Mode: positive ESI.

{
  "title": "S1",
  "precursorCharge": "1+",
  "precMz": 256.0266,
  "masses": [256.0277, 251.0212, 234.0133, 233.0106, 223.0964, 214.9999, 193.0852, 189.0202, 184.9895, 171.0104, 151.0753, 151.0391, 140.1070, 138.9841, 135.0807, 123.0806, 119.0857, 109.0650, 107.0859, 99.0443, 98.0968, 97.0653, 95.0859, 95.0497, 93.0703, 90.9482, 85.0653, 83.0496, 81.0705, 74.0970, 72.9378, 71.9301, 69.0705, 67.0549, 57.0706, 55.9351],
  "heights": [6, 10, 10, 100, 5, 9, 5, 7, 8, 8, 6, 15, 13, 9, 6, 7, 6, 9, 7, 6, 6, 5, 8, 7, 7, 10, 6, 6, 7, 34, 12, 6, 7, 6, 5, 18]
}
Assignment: Fragments with one fitting formula: 109.0650 C7H9O+, 99.0443 C5H7O2+, 97.0653 C6H9O+, 95.0497 C6H7O+, 93.0703 C7H9+, 83.0496 C5H7O+, 81.0705 C6H9+. It comes off at 100 s.

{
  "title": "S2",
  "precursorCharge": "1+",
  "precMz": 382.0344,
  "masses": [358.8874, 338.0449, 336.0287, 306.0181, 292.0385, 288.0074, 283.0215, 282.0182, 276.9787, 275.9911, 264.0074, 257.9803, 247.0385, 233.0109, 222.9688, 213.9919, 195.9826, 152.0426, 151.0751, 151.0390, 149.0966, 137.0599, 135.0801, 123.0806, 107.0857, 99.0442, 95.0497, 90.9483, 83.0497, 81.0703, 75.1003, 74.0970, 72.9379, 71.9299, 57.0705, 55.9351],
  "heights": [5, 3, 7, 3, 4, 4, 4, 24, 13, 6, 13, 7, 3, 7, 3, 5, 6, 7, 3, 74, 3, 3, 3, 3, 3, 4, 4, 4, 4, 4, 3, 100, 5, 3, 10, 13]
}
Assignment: Tentative formulas, best first: C14H12N3O8S+, score 0.28. Fragments with one fitting formula: 151.0390 C8H7O3+, 74.0970 C4H12N+. It comes off at 101 s.

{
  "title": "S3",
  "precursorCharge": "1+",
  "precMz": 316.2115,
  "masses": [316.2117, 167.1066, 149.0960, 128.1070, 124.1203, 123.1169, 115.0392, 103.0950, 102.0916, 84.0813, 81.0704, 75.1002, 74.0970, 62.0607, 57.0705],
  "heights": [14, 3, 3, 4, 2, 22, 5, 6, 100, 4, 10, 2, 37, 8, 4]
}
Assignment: C16H30NO5+; most likely C16H29NO5 as [M+H]+. No structure assigned. It comes off at 97 s.
Annotated peaks: m/z 316.2117 precursor; m/z 128.1070 C7H14NO+ loss of C9H16O4; m/z 123.1169 C9H15+ loss of C7H15NO5; m/z 115.0392 C5H7O3+; m/z 102.0916 C5H12NO+; m/z 84.0813 C5H10N+; m/z 81.0704 C6H9+; m/z 74.0970 C4H12N+; m/z 62.0607 C2H8NO+; m/z 57.0705 C4H9+
Candidates for C16H29NO5 [M+H]+, with the chance of each: COC(=O)CCC(=O)OCCN1C(C)(C)CC(O)CC1(C)C 11%; CC1(C)CC(OC(=O)CCCC(=O)O)CC(C)(C)N1CCO (in silico) 3%; COC(=O)CCC(=O)OC1CC(C)(C)N(CCO)C(C)(C)C1 (in silico) 3%; none of these 83%

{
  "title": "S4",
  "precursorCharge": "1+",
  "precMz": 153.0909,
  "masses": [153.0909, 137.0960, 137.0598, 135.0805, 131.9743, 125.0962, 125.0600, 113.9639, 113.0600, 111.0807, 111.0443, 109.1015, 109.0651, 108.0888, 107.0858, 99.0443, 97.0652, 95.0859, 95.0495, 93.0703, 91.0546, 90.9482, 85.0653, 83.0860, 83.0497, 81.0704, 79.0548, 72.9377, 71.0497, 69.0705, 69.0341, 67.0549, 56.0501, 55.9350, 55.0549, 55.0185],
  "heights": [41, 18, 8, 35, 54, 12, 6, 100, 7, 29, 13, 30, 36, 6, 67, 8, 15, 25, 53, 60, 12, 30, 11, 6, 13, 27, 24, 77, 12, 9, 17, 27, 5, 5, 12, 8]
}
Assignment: Composition C9H13O2+; not identified further. It comes off at 99 s.
Annotated peaks: m/z 153.0909 precursor; m/z 137.0598 C8H9O2+ loss of CH4; m/z 125.0962 C8H13O+ loss of CO; m/z 125.0600 C7H9O2+ loss of C2H4; m/z 113.0600 C6H9O2+ loss of C3H4; m/z 111.0807 C7H11O+ loss of C2H2O; m/z 111.0443 C6H7O2+ loss of C3H6; m/z 109.1015 C8H13+ loss of CO2; m/z 109.0651 C7H9O+ loss of C2H4O; m/z 107.0858 C8H11+ loss of CH2O2; m/z 99.0443 C5H7O2+ loss of C4H6; m/z 97.0652 C6H9O+ loss of C3H4O; m/z 95.0859 C7H11+ loss of C2H2O2; m/z 95.0495 C6H7O+ loss of C3H6O; m/z 93.0703 C7H9+ loss of C2H4O2; m/z 91.0546 C7H7+ loss of C2H6O2; m/z 85.0653 C5H9O+ loss of C4H4O; m/z 83.0860 C6H11+ loss of C3H2O2; m/z 83.0497 C5H7O+ loss of C4H6O; m/z 81.0704 C6H9+ loss of C3H4O2; m/z 79.0548 C6H7+ loss of C3H6O2; m/z 71.0497 C4H7O+ loss of C5H6O; m/z 69.0705 C5H9+ loss of C4H4O2; m/z 69.0341 C4H5O+ loss of C5H8O; m/z 67.0549 C5H7+ loss of C4H6O2; m/z 55.0549 C4H7+ loss of C5H6O2; m/z 55.0185 C3H3O+ loss of C6H10O

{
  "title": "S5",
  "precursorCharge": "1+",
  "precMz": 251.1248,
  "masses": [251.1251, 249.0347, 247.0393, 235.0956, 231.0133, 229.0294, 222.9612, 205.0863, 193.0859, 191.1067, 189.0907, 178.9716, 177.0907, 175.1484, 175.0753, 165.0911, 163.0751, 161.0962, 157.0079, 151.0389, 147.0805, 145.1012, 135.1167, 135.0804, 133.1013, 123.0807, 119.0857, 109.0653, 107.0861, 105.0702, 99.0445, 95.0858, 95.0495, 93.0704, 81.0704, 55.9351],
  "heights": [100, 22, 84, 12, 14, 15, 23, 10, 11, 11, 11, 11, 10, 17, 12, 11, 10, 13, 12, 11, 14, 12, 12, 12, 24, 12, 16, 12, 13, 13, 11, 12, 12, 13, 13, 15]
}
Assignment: Tentative composition C12H20NaO4+. Another ion of the same compound would help confirm this. It comes off at 101 s.
Annotated peaks: m/z 251.1251 precursor; m/z 235.0956 C11H16NaO4+ loss of CH4; m/z 191.1067 C12H15O2+ loss of H5NaO2; m/z 177.0907 C11H13O2+ loss of CH7NaO2; m/z 165.0911 C10H13O2+ loss of C2H7NaO2; m/z 163.0751 C10H11O2+ loss of C2H9NaO2; m/z 161.0962 C11H13O+ loss of CH7NaO3; m/z 135.1167 C10H15+ loss of C2H5NaO4; m/z 119.0857 C9H11+ loss of C3H9NaO4; m/z 109.0653 C7H9O+ loss of C5H11NaO3; m/z 107.0861 C8H11+ loss of C4H9NaO4; m/z 105.0702 C8H9+ loss of C4H11NaO4; m/z 99.0445 C5H7O2+ loss of C7H13NaO2; m/z 95.0858 C7H11+ loss of C5H9NaO4; m/z 95.0495 C6H7O+ loss of C6H13NaO3; m/z 93.0704 C7H9+ loss of C5H11NaO4; m/z 81.0704 C6H9+ loss of C6H11NaO4

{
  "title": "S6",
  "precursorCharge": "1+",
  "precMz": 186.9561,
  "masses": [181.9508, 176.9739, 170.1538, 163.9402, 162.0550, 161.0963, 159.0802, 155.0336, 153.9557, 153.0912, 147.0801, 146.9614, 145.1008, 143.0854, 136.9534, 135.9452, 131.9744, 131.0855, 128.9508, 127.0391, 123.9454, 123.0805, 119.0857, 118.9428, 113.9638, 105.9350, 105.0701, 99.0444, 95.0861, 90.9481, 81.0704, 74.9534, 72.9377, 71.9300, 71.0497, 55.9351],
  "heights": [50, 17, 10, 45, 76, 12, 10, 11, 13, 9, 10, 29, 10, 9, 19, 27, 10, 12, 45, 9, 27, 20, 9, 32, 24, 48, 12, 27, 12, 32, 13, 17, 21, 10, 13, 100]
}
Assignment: Reads as inorganic or metal-containing ion. It comes off at 97 s.

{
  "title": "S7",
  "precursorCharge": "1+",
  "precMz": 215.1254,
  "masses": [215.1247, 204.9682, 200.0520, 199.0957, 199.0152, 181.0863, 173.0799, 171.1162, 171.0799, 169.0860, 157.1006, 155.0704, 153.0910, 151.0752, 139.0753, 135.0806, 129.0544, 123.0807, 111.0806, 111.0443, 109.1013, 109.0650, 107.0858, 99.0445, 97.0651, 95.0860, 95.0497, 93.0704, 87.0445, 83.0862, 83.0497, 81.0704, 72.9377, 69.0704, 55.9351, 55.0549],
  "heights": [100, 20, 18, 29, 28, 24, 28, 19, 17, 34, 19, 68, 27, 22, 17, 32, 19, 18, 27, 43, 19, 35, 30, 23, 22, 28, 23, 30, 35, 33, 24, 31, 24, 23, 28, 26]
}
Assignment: Precursor loses C3H6 to 173.0799. Fragments with one fitting formula: 155.0704 C8H11O3+. It comes off at 99 s.

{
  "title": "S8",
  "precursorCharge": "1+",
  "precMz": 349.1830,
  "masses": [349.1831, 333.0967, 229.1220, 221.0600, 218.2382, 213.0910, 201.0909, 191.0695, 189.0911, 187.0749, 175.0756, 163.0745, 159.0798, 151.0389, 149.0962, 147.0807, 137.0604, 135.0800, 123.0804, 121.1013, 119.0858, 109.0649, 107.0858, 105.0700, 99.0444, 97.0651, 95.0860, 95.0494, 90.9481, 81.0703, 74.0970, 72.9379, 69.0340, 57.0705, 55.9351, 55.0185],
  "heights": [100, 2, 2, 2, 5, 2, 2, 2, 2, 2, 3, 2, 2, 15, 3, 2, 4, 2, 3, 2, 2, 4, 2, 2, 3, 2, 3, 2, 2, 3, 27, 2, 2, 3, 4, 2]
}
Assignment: Composition C14H30NaO8+; not identified further. Class: Organooxygen compounds. Another ion of the same compound would help confirm this. It comes off at 98 s.
Annotated peaks: m/z 349.1831 precursor; m/z 189.0911 C12H13O2+ loss of C2H17NaO6; m/z 175.0756 C11H11O2+ loss of C3H19NaO6; m/z 159.0798 C11H11O+ loss of C3H19NaO7; m/z 151.0389 C8H7O3+ loss of C6H23NaO5; m/z 137.0604 C8H9O2+; m/z 119.0858 C9H11+; m/z 109.0649 C7H9O+; m/z 107.0858 C8H11+; m/z 105.0700 C8H9+; m/z 99.0444 C5H7O2+; m/z 97.0651 C6H9O+; m/z 95.0860 C7H11+; m/z 95.0494 C6H7O+; m/z 81.0703 C6H9+; m/z 69.0340 C4H5O+; m/z 57.0705 C4H9+; m/z 55.0185 C3H3O+

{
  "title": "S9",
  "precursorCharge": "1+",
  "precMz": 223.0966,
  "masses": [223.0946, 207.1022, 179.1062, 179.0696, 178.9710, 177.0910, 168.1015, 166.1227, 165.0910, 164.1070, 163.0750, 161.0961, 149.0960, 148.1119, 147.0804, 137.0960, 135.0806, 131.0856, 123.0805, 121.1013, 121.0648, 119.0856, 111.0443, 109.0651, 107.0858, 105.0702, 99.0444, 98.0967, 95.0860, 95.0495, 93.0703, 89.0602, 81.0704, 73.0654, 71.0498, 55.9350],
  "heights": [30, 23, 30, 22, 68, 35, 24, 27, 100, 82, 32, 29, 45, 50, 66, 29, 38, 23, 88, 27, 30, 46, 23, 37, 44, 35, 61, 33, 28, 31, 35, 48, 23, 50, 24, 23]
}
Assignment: C12H15O4+; most likely C12H14O4 as [M+H]+. No structure assigned. It comes off at 100 s.
Annotated peaks: m/z 223.0946 precursor; m/z 179.1062 C11H15O2+ loss of CO2; m/z 177.0910 C11H13O2+ loss of CH2O2; m/z 165.0910 C10H13O2+ loss of C2H2O2; m/z 163.0750 C10H11O2+ loss of C2H4O2; m/z 161.0961 C11H13O+ loss of CH2O3; m/z 137.0960 C9H13O+ loss of C3H2O3; m/z 121.0648 C8H9O+ loss of C4H6O3; m/z 119.0856 C9H11+ loss of C3H4O4; m/z 111.0443 C6H7O2+ loss of C6H8O2; m/z 109.0651 C7H9O+ loss of C5H6O3; m/z 107.0858 C8H11+ loss of C4H4O4; m/z 105.0702 C8H9+ loss of C4H6O4; m/z 99.0444 C5H7O2+ loss of C7H8O2; m/z 95.0860 C7H11+ loss of C5H4O4; m/z 95.0495 C6H7O+ loss of C6H8O3; m/z 93.0703 C7H9+ loss of C5H6O4; m/z 89.0602 C4H9O2+ loss of C8H6O2; m/z 81.0704 C6H9+ loss of C6H6O4; m/z 73.0654 C4H9O+ loss of C8H6O3; m/z 71.0498 C4H7O+ loss of C8H8O3

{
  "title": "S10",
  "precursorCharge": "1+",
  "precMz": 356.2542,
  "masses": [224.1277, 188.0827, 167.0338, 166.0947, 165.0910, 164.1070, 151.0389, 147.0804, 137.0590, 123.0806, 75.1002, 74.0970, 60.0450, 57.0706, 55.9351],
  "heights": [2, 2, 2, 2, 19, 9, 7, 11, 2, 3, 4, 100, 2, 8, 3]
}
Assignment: Tentative formulas, best first: C18H34N3O4+, score 0.48. Fragments with one fitting formula: 164.1070 C10H14NO+, 151.0389 C8H7O3+, 74.0970 C4H12N+. It comes off at 100 s.

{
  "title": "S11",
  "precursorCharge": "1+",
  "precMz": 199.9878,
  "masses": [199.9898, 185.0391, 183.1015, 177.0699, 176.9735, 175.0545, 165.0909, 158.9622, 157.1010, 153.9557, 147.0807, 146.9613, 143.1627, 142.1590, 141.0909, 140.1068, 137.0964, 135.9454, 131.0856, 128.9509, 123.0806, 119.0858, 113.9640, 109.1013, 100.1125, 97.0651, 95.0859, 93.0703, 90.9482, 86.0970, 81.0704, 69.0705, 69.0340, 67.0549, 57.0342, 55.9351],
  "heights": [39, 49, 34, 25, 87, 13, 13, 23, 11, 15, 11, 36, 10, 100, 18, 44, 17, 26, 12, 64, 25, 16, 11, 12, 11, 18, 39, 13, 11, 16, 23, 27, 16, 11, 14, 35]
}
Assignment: Reads as inorganic or metal-containing ion. A better scan would help confirm this. It comes off at 101 s.

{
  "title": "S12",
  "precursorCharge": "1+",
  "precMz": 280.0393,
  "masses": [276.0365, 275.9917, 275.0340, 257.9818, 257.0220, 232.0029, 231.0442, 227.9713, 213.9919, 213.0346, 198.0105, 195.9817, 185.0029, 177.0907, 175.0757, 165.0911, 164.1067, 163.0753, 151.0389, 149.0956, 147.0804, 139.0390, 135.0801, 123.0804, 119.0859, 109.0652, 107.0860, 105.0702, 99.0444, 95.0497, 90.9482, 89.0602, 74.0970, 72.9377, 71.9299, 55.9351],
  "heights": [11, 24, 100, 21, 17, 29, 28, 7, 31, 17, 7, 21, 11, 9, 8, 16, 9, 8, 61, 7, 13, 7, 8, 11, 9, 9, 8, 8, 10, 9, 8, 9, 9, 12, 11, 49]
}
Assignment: Probably not a sample metabolite as such: iron adduct ion, FeC13H15NONa+. A better scan would help confirm this. It comes off at 98 s.

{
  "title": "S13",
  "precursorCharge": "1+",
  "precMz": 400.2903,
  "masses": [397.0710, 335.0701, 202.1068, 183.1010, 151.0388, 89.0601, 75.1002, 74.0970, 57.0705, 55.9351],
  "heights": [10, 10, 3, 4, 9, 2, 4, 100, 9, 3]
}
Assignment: Fragments with one fitting formula: 74.0970 C4H12N+, 57.0705 C4H9+. It comes off at 98 s.

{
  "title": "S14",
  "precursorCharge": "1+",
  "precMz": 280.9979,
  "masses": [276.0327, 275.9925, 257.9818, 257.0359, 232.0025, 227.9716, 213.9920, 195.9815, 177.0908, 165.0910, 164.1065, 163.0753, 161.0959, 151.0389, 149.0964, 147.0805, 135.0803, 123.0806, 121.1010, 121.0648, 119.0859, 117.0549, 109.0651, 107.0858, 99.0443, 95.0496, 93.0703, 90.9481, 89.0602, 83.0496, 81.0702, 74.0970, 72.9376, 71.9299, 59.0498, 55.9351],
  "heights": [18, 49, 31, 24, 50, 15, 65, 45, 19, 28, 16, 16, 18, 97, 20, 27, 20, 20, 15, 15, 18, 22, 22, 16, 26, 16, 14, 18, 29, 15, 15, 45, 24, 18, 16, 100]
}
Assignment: Probably not a sample metabolite as such: iron adduct ion, FeC10H11NO5+. It comes off at 97 s.

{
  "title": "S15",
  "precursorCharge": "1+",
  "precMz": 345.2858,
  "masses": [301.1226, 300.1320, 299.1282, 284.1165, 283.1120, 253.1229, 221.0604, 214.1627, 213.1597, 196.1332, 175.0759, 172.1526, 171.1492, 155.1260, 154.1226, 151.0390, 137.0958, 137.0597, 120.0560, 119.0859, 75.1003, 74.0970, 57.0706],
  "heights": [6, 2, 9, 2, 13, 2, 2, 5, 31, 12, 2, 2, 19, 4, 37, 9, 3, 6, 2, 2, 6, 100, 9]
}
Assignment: Tentative formulas, best first: C17H37N4O3+, score 0.34. Fragments with one fitting formula: 171.1492 C9H19N2O+, 154.1226 C9H16NO+, 74.0970 C4H12N+. It comes off at 102 s.

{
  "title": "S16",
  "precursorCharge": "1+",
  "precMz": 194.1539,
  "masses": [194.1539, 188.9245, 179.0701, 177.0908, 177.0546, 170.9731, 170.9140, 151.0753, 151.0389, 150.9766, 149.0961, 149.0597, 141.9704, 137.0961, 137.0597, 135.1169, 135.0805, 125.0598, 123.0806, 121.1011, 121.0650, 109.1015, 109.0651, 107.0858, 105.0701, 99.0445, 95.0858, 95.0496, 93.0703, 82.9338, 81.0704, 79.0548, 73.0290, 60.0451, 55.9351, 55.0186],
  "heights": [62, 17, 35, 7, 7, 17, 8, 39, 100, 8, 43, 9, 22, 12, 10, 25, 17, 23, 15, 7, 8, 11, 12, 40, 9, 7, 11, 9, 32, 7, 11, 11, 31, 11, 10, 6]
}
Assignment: Tentative composition C12H20NO+. It comes off at 99 s.

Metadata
Source given for the study: environmental samples
Instrument: Q Exactive HF
Preparation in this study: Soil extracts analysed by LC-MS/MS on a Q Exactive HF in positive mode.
Method: positive mode LC-MS/MS, Q Exactive HF
Setting: forest
Material: forest soil
Project: Tuebingen Forest Soil Meta-Metabolome
Tags: Soil, Meta-Metabolome
Repository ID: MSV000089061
